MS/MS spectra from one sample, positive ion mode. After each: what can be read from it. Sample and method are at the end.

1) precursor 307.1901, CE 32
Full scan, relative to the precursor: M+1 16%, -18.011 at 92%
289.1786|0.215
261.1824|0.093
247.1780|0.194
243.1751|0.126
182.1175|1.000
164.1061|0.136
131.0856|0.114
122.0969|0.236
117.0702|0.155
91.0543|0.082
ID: The ion is C18H27O4+. Another ion of the same compound would help confirm this. Much of the strong signal is not assigned to this ion. tR 11.2 min.

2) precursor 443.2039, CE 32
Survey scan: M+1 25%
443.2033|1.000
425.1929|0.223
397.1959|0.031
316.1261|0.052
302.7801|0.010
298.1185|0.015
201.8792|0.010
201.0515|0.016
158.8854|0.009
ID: Neutral losses: H2O to 425.1929. Candidate ion formulas, none certain: C20H31N2O9+, score 0.30. tR 11.2 min.

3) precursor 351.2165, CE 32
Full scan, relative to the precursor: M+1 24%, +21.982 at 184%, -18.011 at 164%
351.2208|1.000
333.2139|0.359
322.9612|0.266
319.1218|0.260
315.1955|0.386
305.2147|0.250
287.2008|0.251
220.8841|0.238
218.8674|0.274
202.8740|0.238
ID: Neutral losses: 2 H2O to 315.1955, CH2O2 + H2O to 287.2008. tR 11.2 min.

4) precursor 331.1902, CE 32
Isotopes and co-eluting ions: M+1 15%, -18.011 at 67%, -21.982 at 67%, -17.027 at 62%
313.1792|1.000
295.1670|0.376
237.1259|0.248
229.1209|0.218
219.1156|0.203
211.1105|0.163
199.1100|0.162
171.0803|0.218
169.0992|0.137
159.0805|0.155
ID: The ion is C20H27O4+. A better scan would help confirm this. tR 11.2 min.

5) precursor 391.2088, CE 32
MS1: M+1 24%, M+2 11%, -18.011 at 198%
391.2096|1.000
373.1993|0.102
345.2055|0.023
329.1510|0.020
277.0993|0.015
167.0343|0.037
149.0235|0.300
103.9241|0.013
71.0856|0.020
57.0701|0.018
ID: Likely formula C20H32O6 ([M+Na]+, ion C20H32NaO6+). A better scan would help confirm this. tR 11.2 min.
Annotated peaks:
- 57.0701 C4H9+
- 71.0856 C5H11+
- 149.0235 C8H5O3+
- 167.0343 C8H7O4+
- 373.1993 C20H30NaO5+ (loss of H2O)
- 391.2096 C20H32NaO6+ precursor

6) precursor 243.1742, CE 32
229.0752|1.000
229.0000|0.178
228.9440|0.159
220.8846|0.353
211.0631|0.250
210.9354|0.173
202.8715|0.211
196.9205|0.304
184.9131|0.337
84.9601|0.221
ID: Unknown. The spectrum may be mixed. tR 11.2 min.

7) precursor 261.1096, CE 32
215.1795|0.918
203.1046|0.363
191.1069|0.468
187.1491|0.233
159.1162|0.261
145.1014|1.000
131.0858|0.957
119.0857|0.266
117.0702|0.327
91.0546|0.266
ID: Best ion formula, uncertain: C13H18NaO4+. The call may need more than this one scan. The spectrum may be mixed. tR 11.2 min.
Annotated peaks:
- 91.0546 C7H7+
- 117.0702 C9H9+
- 119.0857 C9H11+
- 131.0858 C10H11+
- 145.1014 C11H13+
- 159.1162 C12H15+
- 191.1069 C12H15O2+ (loss of CH3NaO2)
- 203.1046 C11H16NaO2+ (loss of C2H2O2)

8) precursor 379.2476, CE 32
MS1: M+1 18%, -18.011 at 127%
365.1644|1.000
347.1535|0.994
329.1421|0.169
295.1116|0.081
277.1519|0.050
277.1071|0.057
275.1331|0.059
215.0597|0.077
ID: The ion is C22H35O5+. A better scan would help confirm this. Much of the strong signal is not assigned to this ion. tR 11.2 min.

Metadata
Instrument: Thermo Q Exactive HF-X Orbitrap
Preparation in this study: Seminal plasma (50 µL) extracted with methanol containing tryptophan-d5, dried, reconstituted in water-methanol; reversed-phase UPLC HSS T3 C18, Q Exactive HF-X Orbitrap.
Run type: pooled QC
Run details: chromatography: Reversed phase; Acquity UPLC HSS T3 C18 (100 x 2.1mm, 1.8um); material: Seminal plasma
Title: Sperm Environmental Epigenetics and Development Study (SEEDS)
